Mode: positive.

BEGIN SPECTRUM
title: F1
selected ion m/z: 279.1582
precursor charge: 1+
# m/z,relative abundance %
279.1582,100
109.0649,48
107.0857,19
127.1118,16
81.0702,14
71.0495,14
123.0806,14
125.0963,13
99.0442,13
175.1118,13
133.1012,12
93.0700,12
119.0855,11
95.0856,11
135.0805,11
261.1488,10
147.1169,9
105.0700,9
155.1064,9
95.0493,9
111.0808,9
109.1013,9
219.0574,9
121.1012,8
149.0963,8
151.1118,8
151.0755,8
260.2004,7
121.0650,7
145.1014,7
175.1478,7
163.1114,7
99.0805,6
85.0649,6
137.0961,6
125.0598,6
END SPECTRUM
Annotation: Composition C16H23O4+; not identified further. A better scan would help confirm this. (p = 0.91). Observed at 154 s.
Peak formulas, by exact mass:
m/z 71.0495 C4H7O+
m/z 81.0702 C6H9+
m/z 85.0649 C5H9O+
m/z 93.0700 C7H9+
m/z 95.0493 C6H7O+
m/z 95.0856 C7H11+
m/z 99.0442 C5H7O2+
m/z 99.0805 C6H11O+
m/z 105.0700 C8H9+
m/z 107.0857 C8H11+
m/z 109.0649 C7H9O+
m/z 109.1013 C8H13+
m/z 111.0808 C7H11O+
m/z 119.0855 C9H11+
m/z 121.0650 C8H9O+
m/z 121.1012 C9H13+
m/z 123.0806 C8H11O+
m/z 125.0598 C7H9O2+
m/z 125.0963 C8H13O+
m/z 127.1118 C8H15O+
m/z 133.1012 C10H13+
m/z 135.0805 C9H11O+
m/z 137.0961 C9H13O+
m/z 145.1014 C11H13+
m/z 147.1169 C11H15+
m/z 149.0963 C10H13O+
m/z 151.0755 C9H11O2+
m/z 151.1118 C10H15O+
m/z 155.1064 C9H15O2+
m/z 163.1114 C11H15O+
m/z 175.1118 C12H15O+
m/z 175.1478 C13H19+
m/z 261.1488 C16H21O3+
m/z 279.1582 C16H23O4+ (precursor)

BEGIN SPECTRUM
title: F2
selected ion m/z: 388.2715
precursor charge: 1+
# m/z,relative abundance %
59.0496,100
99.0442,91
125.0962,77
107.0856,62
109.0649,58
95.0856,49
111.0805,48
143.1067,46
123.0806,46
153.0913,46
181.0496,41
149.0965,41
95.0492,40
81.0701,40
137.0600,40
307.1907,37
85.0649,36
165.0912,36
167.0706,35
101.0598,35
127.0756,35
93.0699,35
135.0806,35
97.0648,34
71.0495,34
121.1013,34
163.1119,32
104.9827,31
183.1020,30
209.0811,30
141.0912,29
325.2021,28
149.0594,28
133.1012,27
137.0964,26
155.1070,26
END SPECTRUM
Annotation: Fragments with one fitting formula: 149.0965 C10H13O+, 133.1012 C10H13+, 121.1013 C9H13+, 107.0856 C8H11+, 95.0856 C7H11+, 93.0699 C7H9+, 81.0701 C6H9+, 71.0495 C4H7O+, 59.0496 C3H7O+. Candidate ion formulas, none certain: C20H38NO6+ (100% of fragment height). Observed at 157 s.

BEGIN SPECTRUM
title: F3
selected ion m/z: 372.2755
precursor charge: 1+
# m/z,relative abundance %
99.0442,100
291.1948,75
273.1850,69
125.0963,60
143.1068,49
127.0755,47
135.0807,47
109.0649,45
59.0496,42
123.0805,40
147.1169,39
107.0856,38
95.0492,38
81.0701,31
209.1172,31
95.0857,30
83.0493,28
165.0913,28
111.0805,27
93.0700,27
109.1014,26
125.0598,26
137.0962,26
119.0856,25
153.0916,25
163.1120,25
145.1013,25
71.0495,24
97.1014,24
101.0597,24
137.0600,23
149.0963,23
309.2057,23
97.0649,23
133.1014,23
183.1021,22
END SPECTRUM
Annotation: Ion C20H38NO5+, likely [M+NH4]+ of C20H34O5; structure open. A better scan would help confirm this. (p = 0.75). Observed at 157 s.
Peak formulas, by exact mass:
m/z 59.0496 C3H7O+
m/z 71.0495 C4H7O+
m/z 81.0701 C6H9+
m/z 83.0493 C5H7O+
m/z 93.0700 C7H9+
m/z 95.0492 C6H7O+
m/z 95.0857 C7H11+
m/z 97.0649 C6H9O+
m/z 97.1014 C7H13+
m/z 99.0442 C5H7O2+
m/z 101.0597 C5H9O2+
m/z 107.0856 C8H11+
m/z 109.0649 C7H9O+
m/z 109.1014 C8H13+
m/z 111.0805 C7H11O+
m/z 119.0856 C9H11+
m/z 123.0805 C8H11O+
m/z 125.0598 C7H9O2+
m/z 125.0963 C8H13O+
m/z 127.0755 C7H11O2+
m/z 133.1014 C10H13+
m/z 135.0807 C9H11O+
m/z 137.0600 C8H9O2+
m/z 137.0962 C9H13O+
m/z 143.1068 C8H15O2+
m/z 145.1013 C11H13+
m/z 147.1169 C11H15+
m/z 149.0963 C10H13O+
m/z 153.0916 C9H13O2+
m/z 163.1120 C11H15O+
m/z 165.0913 C10H13O2+
m/z 183.1021 C10H15O3+
m/z 273.1850 C18H25O2+
m/z 291.1948 C18H27O3+
m/z 309.2057 C18H29O4+

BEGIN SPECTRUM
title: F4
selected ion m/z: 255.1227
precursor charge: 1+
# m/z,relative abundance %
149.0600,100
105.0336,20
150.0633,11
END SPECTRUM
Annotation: Likely 2-[2-(2-hydroxyethoxy)ethoxy]ethyl benzoate, O=C(OCCOCCOCCO)c1ccccc1 (C13H18O5, [M+H]+). (p = 0.79). Observed at 150 s.
Peak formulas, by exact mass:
m/z 105.0336 C7H5O+ benzoyl
m/z 149.0600 C9H9O2+ (*CCOC(=O)c1ccccc1)
Ranked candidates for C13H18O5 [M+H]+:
2-[2-(2-hydroxyethoxy)ethoxy]ethyl benzoate, O=C(OCCOCCOCCO)c1ccccc1 (0.79)
something else (0.21)

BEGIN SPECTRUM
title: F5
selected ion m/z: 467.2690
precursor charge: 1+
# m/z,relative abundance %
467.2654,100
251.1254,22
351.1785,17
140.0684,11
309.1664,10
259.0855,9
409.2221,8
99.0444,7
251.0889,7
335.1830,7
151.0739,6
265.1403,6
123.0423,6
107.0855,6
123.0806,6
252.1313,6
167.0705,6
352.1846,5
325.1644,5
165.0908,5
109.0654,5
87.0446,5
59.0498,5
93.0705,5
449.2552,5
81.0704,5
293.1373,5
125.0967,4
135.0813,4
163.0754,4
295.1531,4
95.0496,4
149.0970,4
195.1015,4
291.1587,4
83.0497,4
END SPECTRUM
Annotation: Fragments with one fitting formula: 149.0970 C10H13O+, 135.0813 C9H11O+, 125.0967 C8H13O+, 109.0654 C7H9O+, 107.0855 C8H11+, 99.0444 C5H7O2+, 95.0496 C6H7O+, 93.0705 C7H9+, 87.0446 C4H7O2+, 83.0497 C5H7O+, 81.0704 C6H9+, 59.0498 C3H7O+. Observed at 152 s.

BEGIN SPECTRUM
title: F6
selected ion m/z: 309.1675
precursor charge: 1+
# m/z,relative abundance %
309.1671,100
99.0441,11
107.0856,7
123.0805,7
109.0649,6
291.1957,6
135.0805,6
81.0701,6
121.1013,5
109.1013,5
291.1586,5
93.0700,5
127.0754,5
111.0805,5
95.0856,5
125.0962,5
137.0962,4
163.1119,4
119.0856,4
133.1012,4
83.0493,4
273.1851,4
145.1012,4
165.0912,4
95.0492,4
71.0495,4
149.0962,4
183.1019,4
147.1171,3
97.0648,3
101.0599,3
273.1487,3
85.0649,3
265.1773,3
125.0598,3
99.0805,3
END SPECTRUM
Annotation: Mass differences fit H2O to 291.1586, CO2 to 265.1773. Fragments with one fitting formula: 147.1171 C11H15+, 145.1012 C11H13+, 133.1012 C10H13+, 121.1013 C9H13+, 119.0856 C9H11+, 109.1013 C8H13+, 107.0856 C8H11+, 95.0856 C7H11+, 93.0700 C7H9+, 81.0701 C6H9+, 71.0495 C4H7O+. Candidate ion formulas, none certain: C15H26NaO5+ (95% of fragment height). Observed at 154 s.

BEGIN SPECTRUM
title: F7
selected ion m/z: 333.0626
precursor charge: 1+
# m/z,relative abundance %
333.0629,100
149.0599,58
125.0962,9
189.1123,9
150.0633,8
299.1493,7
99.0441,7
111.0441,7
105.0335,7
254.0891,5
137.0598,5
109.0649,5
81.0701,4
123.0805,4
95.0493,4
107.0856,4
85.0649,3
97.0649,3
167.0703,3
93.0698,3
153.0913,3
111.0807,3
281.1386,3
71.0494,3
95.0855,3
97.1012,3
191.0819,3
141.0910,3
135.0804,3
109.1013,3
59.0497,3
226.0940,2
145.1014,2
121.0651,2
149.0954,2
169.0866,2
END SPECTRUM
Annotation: Tentatively Sulfadimethoxine, COc1cc(NS(=O)(=O)c2ccc(N)cc2)nc(OC)n1 (C12H14N4O4S, [M+Na]+). Likely class: Benzene and substituted derivatives. Another ion of the same compound would help confirm this. (p = 0.52). Observed at 151 s.
Peak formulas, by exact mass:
m/z 59.0497 C3H7O+
m/z 71.0494 C4H7O+
m/z 81.0701 C6H9+
m/z 85.0649 C5H9O+
m/z 93.0698 C7H9+
m/z 95.0493 C6H7O+
m/z 95.0855 C7H11+
m/z 97.0649 C6H9O+
m/z 99.0441 C5H7O2+
m/z 105.0335 C7H5O+
m/z 107.0856 C8H11+
m/z 109.0649 C7H9O+
m/z 109.1013 C8H13+
m/z 111.0441 C6H7O2+
m/z 111.0807 C7H11O+
m/z 123.0805 C8H11O+
m/z 125.0962 C8H13O+
m/z 135.0804 C9H11O+
m/z 137.0598 C8H9O2+
m/z 141.0910 C8H13O2+
m/z 149.0599 C9H9O2+
m/z 153.0913 C9H13O2+
m/z 167.0703 C9H11O3+
m/z 191.0819 C10H11N2O2+
m/z 226.0940 C11H13N3NaO+
m/z 254.0891 C12H13N3NaO2+
m/z 333.0629 C12H14N4NaO4S+ (precursor)

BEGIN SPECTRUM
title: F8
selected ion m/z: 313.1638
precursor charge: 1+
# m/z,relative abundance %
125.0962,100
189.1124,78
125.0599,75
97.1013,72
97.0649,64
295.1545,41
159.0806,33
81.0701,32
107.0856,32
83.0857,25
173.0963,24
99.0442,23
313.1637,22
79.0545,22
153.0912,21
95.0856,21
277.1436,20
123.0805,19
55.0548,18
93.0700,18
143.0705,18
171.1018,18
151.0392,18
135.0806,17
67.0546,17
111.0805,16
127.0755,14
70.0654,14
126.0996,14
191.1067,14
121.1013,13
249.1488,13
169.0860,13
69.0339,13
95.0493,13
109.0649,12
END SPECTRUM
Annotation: Mass differences fit H2O to 295.1545, 2 H2O to 277.1436, CH2O2 + H2O to 249.1488. Fragments with one fitting formula: 121.1013 C9H13+, 107.0856 C8H11+, 97.1013 C7H13+, 95.0856 C7H11+, 93.0700 C7H9+, 83.0857 C6H11+, 81.0701 C6H9+, 79.0545 C6H7+, 70.0654 C4H8N+, 69.0339 C4H5O+, 67.0546 C5H7+, 55.0548 C4H7+. Observed at 155 s.

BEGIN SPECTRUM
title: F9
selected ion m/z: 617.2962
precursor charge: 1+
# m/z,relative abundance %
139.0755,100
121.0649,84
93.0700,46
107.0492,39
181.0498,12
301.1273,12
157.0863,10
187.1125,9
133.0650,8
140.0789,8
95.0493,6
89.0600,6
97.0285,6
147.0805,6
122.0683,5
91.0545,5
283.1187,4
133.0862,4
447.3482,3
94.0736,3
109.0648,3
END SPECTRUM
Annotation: Best ion formula, uncertain: C33H45O11+. (p = 0.79). Observed at 158 s.
Peak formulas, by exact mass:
m/z 89.0600 C4H9O2+
m/z 91.0545 C7H7+
m/z 93.0700 C7H9+
m/z 95.0493 C6H7O+
m/z 97.0285 C5H5O2+
m/z 107.0492 C7H7O+
m/z 121.0649 C8H9O+
m/z 133.0650 C9H9O+
m/z 139.0755 C8H11O2+
m/z 147.0805 C10H11O+
m/z 157.0863 C8H13O3+
m/z 181.0498 C9H9O4+
m/z 187.1125 C13H15O+
m/z 283.1187 C14H19O6+
m/z 301.1273 C14H21O7+

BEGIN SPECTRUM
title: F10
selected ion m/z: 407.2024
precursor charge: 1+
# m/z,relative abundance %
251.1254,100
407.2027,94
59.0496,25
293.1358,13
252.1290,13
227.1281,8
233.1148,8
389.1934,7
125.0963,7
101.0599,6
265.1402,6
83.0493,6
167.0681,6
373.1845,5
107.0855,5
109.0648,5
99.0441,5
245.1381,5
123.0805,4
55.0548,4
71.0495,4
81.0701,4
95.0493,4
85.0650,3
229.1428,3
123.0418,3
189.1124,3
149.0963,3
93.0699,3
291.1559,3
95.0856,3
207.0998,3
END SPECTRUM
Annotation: Ion C20H32NaO7+, likely [M+Na]+ of C20H32O7; structure open. A better scan would help confirm this. (p = 0.77). Observed at 156 s.
Peak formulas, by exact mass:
m/z 59.0496 C3H7O+
m/z 83.0493 C5H7O+
m/z 99.0441 C5H7O2+
m/z 101.0599 C5H9O2+
m/z 107.0855 C8H11+
m/z 109.0648 C7H9O+
m/z 125.0963 C8H13O+
m/z 167.0681 C7H12NaO3+
m/z 227.1281 C12H19O4+
m/z 233.1148 C12H18NaO3+
m/z 245.1381 C12H21O5+
m/z 251.1254 C12H20NaO4+
m/z 265.1402 C13H22NaO4+
m/z 293.1358 C14H22NaO5+
m/z 389.1934 C20H30NaO6+
m/z 407.2027 C20H32NaO7+ (precursor)

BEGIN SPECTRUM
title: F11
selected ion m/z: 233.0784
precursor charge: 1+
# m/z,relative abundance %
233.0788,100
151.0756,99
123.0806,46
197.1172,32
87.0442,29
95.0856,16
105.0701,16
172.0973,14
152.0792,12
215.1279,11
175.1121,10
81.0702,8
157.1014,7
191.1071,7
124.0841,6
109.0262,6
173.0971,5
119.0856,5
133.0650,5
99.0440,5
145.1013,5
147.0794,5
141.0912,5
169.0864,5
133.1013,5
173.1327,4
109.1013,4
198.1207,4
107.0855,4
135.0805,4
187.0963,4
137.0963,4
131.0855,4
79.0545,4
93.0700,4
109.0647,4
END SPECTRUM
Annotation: Ion C11H14NaO4+, likely [M+Na]+ of C11H14O4; structure open. (p = 0.79). Observed at 154 s.
Peak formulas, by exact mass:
m/z 81.0702 C6H9+
m/z 87.0442 C4H7O2+
m/z 95.0856 C7H11+
m/z 99.0440 C5H7O2+
m/z 105.0701 C8H9+
m/z 107.0855 C8H11+
m/z 109.0262 C4H6NaO2+
m/z 109.1013 C8H13+
m/z 119.0856 C9H11+
m/z 123.0806 C8H11O+
m/z 133.0650 C9H9O+
m/z 135.0805 C9H11O+
m/z 137.0963 C9H13O+
m/z 141.0912 C8H13O2+
m/z 151.0756 C9H11O2+
m/z 169.0864 C9H13O3+
m/z 233.0788 C11H14NaO4+ (precursor)
Ranked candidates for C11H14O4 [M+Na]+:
COc1ccc(CCC(=O)O)cc1OC (0.15)
something else (0.85)

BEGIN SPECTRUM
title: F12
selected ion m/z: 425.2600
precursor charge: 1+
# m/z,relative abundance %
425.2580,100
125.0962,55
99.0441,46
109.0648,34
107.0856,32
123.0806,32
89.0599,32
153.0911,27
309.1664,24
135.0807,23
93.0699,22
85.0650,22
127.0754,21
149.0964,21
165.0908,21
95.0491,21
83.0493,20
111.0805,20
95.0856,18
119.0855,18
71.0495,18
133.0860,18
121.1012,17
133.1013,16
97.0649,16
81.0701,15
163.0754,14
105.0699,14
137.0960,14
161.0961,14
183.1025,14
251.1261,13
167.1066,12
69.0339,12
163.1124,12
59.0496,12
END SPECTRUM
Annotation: Fragments with one fitting formula: 163.1124 C11H15O+, 133.1013 C10H13+, 121.1012 C9H13+, 119.0855 C9H11+, 107.0856 C8H11+, 105.0699 C8H9+, 95.0856 C7H11+, 93.0699 C7H9+, 89.0599 C4H9O2+, 81.0701 C6H9+, 71.0495 C4H7O+, 69.0339 C4H5O+, 59.0496 C3H7O+. Observed at 152 s.

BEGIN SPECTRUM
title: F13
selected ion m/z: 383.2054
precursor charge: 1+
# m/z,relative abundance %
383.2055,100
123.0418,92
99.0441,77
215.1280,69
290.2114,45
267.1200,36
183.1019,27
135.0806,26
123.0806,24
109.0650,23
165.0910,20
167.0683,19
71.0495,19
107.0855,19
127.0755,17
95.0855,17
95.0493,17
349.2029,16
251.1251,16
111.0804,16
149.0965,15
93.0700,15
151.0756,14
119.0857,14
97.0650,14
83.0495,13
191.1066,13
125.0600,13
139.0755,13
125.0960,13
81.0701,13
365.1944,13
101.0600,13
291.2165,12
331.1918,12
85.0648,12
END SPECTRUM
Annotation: Tentatively Tributyl citrate, CCCCOC(=O)CC(O)(CC(=O)OCCCC)C(=O)OCCCC (C18H32O7, [M+Na]+). This spectrum alone may not be enough to confirm it. (p = 0.51). Observed at 152 s.
Peak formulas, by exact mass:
m/z 71.0495 C4H7O+
m/z 81.0701 C6H9+
m/z 83.0495 C5H7O+
m/z 85.0648 C5H9O+
m/z 93.0700 C7H9+
m/z 95.0493 C6H7O+
m/z 95.0855 C7H11+
m/z 97.0650 C6H9O+
m/z 99.0441 C5H7O2+
m/z 101.0600 C5H9O2+
m/z 107.0855 C8H11+
m/z 109.0650 C7H9O+
m/z 111.0804 C7H11O+
m/z 119.0857 C9H11+
m/z 123.0418 C5H8NaO2+
m/z 123.0806 C8H11O+
m/z 125.0600 C7H9O2+
m/z 125.0960 C8H13O+
m/z 127.0755 C7H11O2+
m/z 135.0806 C9H11O+
m/z 139.0755 C8H11O2+
m/z 149.0965 C10H13O+
m/z 151.0756 C9H11O2+
m/z 165.0910 C10H13O2+
m/z 167.0683 C7H12NaO3+
m/z 183.1019 C10H15O3+
m/z 191.1066 C12H15O2+
m/z 215.1280 C11H19O4+
m/z 251.1251 C12H20NaO4+
m/z 267.1200 C12H20NaO5+
m/z 365.1944 C18H30NaO6+
m/z 383.2055 C18H32NaO7+ (precursor)
Ranked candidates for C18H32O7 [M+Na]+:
Tributyl citrate, CCCCOC(=O)CC(O)(CC(=O)OCCCC)C(=O)OCCCC (0.51)
something else (0.49)

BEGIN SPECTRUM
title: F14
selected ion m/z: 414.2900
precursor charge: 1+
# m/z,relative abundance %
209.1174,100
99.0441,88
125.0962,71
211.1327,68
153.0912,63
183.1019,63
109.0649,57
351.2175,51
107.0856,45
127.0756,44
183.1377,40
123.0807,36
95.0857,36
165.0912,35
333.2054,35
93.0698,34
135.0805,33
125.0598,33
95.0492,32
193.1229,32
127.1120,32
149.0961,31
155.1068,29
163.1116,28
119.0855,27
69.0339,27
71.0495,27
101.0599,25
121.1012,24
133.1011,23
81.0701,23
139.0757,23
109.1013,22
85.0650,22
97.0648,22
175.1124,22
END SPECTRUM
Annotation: Fragments with one fitting formula: 133.1011 C10H13+, 121.1012 C9H13+, 119.0855 C9H11+, 109.1013 C8H13+, 107.0856 C8H11+, 95.0857 C7H11+, 93.0698 C7H9+, 81.0701 C6H9+, 71.0495 C4H7O+, 69.0339 C4H5O+. Observed at 156 s.

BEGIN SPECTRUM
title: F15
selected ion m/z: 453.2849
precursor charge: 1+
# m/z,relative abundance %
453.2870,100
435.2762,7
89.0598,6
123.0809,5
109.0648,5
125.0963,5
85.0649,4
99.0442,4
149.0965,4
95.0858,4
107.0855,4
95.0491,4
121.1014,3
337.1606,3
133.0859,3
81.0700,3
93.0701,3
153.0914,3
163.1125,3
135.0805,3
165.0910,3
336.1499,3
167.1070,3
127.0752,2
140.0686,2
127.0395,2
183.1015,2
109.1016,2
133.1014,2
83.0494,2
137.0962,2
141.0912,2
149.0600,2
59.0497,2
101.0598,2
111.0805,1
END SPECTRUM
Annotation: Best ion formula, uncertain: C25H41O7+. A better scan would help confirm this. (p = 0.78). Observed at 156 s.
Peak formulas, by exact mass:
m/z 59.0497 C3H7O+
m/z 81.0700 C6H9+
m/z 83.0494 C5H7O+
m/z 85.0649 C5H9O+
m/z 93.0701 C7H9+
m/z 95.0491 C6H7O+
m/z 95.0858 C7H11+
m/z 99.0442 C5H7O2+
m/z 101.0598 C5H9O2+
m/z 107.0855 C8H11+
m/z 109.0648 C7H9O+
m/z 109.1016 C8H13+
m/z 111.0805 C7H11O+
m/z 121.1014 C9H13+
m/z 123.0809 C8H11O+
m/z 125.0963 C8H13O+
m/z 127.0395 C6H7O3+
m/z 127.0752 C7H11O2+
m/z 133.1014 C10H13+
m/z 135.0805 C9H11O+
m/z 137.0962 C9H13O+
m/z 141.0912 C8H13O2+
m/z 149.0600 C9H9O2+
m/z 149.0965 C10H13O+
m/z 153.0914 C9H13O2+
m/z 163.1125 C11H15O+
m/z 165.0910 C10H13O2+
m/z 167.1070 C10H15O2+
m/z 183.1015 C10H15O3+
m/z 435.2762 C25H39O6+
m/z 453.2870 C25H41O7+ (precursor)

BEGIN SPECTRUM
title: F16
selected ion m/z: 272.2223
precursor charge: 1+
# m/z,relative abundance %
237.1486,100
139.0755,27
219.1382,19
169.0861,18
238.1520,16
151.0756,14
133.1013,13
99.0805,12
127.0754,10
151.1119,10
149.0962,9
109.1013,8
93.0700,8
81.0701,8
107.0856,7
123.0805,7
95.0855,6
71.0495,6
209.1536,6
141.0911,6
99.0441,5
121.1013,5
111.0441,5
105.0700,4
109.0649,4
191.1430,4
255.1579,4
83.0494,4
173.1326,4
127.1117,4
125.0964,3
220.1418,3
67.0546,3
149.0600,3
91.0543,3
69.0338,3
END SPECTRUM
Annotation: Ion C15H30NO3+, likely [M+NH4]+ of C15H26O3; structure open. Some main peaks are unassigned, so the spectrum may be mixed. Observed at 153 s.

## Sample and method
Sample origin: Homo sapiens
Instrument: Q Exactive
Material: oral cavity swab
Method: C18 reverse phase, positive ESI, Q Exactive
Extract: ethanol-water (9:1)
Time: day 5
